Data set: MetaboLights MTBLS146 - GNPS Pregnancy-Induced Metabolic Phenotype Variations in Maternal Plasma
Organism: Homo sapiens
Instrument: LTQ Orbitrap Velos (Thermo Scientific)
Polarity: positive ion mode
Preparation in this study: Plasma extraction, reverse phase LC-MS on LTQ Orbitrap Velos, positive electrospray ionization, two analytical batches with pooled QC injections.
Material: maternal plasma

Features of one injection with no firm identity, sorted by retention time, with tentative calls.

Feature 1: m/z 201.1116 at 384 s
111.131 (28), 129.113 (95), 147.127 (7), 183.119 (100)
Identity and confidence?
Best ion formula, uncertain: C10H17O4+. This scan alone may not settle the call. Much of the strong signal is not assigned to this ion.

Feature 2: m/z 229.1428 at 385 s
83.093 (5), 111.122 (5), 129.070 (39, C10H9+), 142.105 (6), 147.061 (43), 193.147 (11), 211.131 (100, C12H19O3+ (H2O lost))
Which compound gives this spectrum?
Best ion formula, uncertain: C12H21O4+. This scan alone may not settle the call. (p = 0.88)

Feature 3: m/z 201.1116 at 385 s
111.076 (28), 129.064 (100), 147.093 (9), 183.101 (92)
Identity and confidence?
Best ion formula, uncertain: C10H17O4+. This scan alone may not settle the call. Much of the strong signal is not assigned to this ion.

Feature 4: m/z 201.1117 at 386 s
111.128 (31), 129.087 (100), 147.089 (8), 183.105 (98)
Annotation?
Best ion formula, uncertain: C10H17O4+. This scan alone may not settle the call. Much of the strong signal is not assigned to this ion.

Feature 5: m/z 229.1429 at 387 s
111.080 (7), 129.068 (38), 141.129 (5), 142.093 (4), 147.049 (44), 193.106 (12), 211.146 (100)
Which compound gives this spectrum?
Best ion formula, uncertain: C12H21O4+. This scan alone may not settle the call. Much of the strong signal is not assigned to this ion.

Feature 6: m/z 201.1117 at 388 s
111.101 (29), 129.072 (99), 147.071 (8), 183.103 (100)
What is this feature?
Best ion formula, uncertain: C10H17O4+. This scan alone may not settle the call.

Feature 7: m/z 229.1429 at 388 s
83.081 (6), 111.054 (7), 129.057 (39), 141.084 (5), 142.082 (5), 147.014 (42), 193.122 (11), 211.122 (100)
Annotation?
Best ion formula, uncertain: C12H21O4+. This scan alone may not settle the call. Much of the strong signal is not assigned to this ion.

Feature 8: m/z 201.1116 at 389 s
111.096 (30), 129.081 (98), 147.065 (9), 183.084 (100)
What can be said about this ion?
Best ion formula, uncertain: C10H17O4+. This scan alone may not settle the call. Much of the strong signal is not assigned to this ion.

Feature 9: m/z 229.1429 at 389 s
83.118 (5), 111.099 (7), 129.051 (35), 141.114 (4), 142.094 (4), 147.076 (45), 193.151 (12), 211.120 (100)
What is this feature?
Best ion formula, uncertain: C12H21O4+. This scan alone may not settle the call. Much of the strong signal is not assigned to this ion.

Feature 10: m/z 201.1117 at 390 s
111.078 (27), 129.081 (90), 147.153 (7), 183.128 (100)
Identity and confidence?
Best ion formula, uncertain: C10H17O4+. This scan alone may not settle the call. Much of the strong signal is not assigned to this ion.

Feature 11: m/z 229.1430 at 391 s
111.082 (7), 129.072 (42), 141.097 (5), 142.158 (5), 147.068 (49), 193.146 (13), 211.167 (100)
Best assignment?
Composition C12H21O4+; not identified further. This scan alone may not settle the call. Much of the strong signal is not assigned to this ion.

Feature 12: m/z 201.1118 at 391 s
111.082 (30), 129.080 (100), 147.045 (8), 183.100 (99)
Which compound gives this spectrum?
Best ion formula, uncertain: C10H17O4+. This scan alone may not settle the call. Much of the strong signal is not assigned to this ion.

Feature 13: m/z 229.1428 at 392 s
111.081 (7, C7H11O+), 129.093 (38), 142.114 (5), 147.098 (48), 193.132 (13), 211.131 (100, C12H19O3+ (H2O lost))
Annotation?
Best ion formula, uncertain: C12H21O4+. This scan alone may not settle the call. (p = 0.68)

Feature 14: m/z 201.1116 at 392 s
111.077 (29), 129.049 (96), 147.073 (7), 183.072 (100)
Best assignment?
Best ion formula, uncertain: C10H17O4+. This scan alone may not settle the call. Much of the strong signal is not assigned to this ion.

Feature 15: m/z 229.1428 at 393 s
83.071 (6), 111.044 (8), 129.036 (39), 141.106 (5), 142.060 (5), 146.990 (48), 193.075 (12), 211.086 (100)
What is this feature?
Best ion formula, uncertain: C12H21O4+. This scan alone may not settle the call. Much of the strong signal is not assigned to this ion.

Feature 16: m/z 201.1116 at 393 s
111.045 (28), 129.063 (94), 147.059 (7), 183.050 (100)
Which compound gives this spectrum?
Best ion formula, uncertain: C10H17O4+. This scan alone may not settle the call. Much of the strong signal is not assigned to this ion.

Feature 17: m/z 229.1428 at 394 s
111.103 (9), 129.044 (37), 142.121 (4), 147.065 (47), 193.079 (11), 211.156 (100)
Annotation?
Best ion formula, uncertain: C12H21O4+. This scan alone may not settle the call. Much of the strong signal is not assigned to this ion.

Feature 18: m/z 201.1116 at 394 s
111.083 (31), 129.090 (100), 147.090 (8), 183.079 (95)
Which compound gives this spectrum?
Best ion formula, uncertain: C10H17O4+. This scan alone may not settle the call. Much of the strong signal is not assigned to this ion.

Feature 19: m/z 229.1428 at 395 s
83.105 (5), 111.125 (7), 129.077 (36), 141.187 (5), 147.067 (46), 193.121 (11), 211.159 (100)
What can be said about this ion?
Best ion formula, uncertain: C12H21O4+. This scan alone may not settle the call. Much of the strong signal is not assigned to this ion.
